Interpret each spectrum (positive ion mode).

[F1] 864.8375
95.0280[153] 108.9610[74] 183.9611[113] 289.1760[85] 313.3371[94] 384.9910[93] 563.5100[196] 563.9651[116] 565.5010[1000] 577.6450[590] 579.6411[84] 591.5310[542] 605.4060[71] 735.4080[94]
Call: Tentative composition C55H110NO5+. Observed at 46.3 min.

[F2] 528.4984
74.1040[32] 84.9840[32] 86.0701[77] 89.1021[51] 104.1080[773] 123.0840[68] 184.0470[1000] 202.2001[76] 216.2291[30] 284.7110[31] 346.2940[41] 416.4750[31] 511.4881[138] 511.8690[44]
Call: Tentative composition C32H66NO4+. Much of the strong signal is not assigned to this ion. Observed at 46.4 min.

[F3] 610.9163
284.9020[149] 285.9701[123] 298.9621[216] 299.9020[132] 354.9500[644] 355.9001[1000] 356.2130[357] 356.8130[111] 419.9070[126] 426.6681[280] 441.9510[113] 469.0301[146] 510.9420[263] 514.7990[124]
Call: Likely inorganic or metal-containing ion. Observed at 46.4 min.

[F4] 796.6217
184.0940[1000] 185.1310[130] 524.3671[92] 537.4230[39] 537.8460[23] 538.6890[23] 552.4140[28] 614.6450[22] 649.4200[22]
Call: Tentative composition C46H87NO7P+. Observed at 46.4 min.

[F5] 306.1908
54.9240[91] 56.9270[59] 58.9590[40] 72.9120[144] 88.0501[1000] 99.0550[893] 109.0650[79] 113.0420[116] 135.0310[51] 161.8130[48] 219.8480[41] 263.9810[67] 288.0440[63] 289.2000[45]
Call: Not annotated. Observed at 46.4 min.

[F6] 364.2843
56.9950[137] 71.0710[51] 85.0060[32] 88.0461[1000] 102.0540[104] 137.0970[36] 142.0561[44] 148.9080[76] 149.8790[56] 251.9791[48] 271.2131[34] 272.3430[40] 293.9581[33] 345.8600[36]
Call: Tentative composition C22H38NO3+. Much of the strong signal is not assigned to this ion. Observed at 46.4 min.

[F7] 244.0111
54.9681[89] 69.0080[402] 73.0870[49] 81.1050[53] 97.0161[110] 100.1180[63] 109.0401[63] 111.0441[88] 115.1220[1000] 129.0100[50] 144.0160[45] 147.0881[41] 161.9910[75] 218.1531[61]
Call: Unknown. Observed at 46.4 min.

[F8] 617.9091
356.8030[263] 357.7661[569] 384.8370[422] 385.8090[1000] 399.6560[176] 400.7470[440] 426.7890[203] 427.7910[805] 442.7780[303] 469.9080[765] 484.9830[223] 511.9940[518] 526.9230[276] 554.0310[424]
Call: Likely inorganic or metal-containing ion. Observed at 46.4 min.

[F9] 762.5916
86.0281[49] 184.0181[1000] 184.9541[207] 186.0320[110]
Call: Tentative composition C42H83NO8P+. What was isolated is the M+2 isotope of that ion. Observed at 46.4 min.

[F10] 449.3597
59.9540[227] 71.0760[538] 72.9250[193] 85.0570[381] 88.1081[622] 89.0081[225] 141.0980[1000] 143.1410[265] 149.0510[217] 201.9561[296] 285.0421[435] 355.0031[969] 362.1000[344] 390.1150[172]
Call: Tentative composition C26H50NaO4+. Another ion of the same compound would help confirm this. Much of the strong signal is not assigned to this ion. Observed at 46.4 min.

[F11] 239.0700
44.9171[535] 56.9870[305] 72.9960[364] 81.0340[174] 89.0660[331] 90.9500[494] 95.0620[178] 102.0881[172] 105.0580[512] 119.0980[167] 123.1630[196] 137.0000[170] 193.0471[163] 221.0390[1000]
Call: Tentative composition C15H11O3+. This scan alone may not settle the call. Much of the strong signal is not assigned to this ion. Observed at 46.5 min.

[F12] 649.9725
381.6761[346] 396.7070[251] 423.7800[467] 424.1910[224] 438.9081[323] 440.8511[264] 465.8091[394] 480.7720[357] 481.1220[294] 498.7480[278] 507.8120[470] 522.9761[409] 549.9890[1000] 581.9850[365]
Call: Likely inorganic or metal-containing ion. Observed at 46.5 min.

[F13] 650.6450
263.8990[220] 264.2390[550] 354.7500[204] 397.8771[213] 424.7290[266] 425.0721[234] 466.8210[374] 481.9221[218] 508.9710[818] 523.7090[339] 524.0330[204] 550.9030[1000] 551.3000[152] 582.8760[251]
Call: Likely inorganic or metal-containing ion. Observed at 46.6 min.

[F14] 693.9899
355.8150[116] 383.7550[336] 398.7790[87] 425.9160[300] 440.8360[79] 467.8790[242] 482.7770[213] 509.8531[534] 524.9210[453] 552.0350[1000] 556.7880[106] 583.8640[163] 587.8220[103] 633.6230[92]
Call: Likely inorganic or metal-containing ion. Observed at 46.6 min.

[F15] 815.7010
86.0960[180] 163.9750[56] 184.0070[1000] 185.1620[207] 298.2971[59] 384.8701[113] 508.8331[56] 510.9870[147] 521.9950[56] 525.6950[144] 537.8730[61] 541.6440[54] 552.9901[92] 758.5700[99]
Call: Tentative composition C47H96N2O6P+. Observed at 46.6 min.

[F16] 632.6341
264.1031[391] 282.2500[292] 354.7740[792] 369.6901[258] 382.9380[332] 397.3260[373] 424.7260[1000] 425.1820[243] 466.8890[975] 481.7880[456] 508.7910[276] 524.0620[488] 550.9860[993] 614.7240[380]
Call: Likely inorganic or metal-containing ion. Observed at 46.6 min.

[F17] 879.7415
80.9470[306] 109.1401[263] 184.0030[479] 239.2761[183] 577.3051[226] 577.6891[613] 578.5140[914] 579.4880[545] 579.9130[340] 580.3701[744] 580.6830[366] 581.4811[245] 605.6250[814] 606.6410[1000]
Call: Tentative composition C57H99O6+. This scan alone may not settle the call. Observed at 46.6 min.

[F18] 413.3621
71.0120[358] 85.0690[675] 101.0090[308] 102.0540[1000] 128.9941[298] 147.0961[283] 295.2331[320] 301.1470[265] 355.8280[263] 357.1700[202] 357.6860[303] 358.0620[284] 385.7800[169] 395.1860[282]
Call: Not annotated. Observed at 46.6 min.

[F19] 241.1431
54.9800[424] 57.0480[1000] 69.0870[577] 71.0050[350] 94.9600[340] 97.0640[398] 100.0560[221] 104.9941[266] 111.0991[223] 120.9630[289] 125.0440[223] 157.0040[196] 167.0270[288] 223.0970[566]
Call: Not annotated. Observed at 46.6 min.

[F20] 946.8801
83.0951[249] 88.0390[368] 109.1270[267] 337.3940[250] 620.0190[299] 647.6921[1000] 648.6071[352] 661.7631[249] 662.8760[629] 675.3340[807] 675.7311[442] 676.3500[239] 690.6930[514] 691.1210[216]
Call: Tentative composition C60H116NO6+. Much of the strong signal is not assigned to this ion. Observed at 46.7 min.

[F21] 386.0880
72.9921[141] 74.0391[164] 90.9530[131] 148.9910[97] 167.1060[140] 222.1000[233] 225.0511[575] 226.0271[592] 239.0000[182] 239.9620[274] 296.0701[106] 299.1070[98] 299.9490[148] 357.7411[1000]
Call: No annotation. Observed at 46.7 min.

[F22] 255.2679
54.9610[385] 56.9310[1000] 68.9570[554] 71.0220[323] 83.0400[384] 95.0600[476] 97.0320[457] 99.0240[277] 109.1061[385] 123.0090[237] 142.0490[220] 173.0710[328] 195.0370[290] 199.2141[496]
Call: Not annotated. Observed at 46.7 min.

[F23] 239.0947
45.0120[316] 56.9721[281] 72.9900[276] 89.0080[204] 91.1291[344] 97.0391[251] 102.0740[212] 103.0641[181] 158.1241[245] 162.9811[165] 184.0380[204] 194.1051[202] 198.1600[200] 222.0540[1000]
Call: No confident match or formula. Observed at 46.7 min.

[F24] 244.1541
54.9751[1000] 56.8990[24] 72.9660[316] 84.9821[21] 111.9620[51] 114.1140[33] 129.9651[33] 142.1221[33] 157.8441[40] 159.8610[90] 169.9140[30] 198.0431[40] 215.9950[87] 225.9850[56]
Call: Tentative composition C12H22NO4+. This scan alone may not settle the call. Much of the strong signal is not assigned to this ion. Observed at 46.7 min.

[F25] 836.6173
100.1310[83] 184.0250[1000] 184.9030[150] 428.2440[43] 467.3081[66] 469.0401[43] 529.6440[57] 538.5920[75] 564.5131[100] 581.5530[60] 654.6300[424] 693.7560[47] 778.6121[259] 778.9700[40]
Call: Tentative composition C48H87NO8P+. Observed at 46.7 min.

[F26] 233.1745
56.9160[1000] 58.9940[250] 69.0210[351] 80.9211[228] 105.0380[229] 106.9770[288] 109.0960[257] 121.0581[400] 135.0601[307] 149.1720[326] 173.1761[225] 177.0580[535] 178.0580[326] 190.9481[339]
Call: Not annotated. Observed at 46.8 min.

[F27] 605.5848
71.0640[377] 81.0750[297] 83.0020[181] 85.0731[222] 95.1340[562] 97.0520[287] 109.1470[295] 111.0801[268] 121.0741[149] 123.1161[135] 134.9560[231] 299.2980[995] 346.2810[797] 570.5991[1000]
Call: No confident match or formula. Observed at 46.8 min.

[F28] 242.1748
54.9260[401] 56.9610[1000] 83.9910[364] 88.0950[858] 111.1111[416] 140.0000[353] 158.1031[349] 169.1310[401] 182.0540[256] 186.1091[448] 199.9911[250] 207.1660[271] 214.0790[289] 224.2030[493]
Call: Unassigned. Observed at 46.8 min.

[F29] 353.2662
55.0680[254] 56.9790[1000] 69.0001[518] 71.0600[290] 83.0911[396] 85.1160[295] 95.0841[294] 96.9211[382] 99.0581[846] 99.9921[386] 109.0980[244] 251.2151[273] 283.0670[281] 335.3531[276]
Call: No confident match or formula. Observed at 46.8 min.

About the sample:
Organism or sample type: Homo sapiens
Mass spectrometer: Orbitrap Eclipse
Sample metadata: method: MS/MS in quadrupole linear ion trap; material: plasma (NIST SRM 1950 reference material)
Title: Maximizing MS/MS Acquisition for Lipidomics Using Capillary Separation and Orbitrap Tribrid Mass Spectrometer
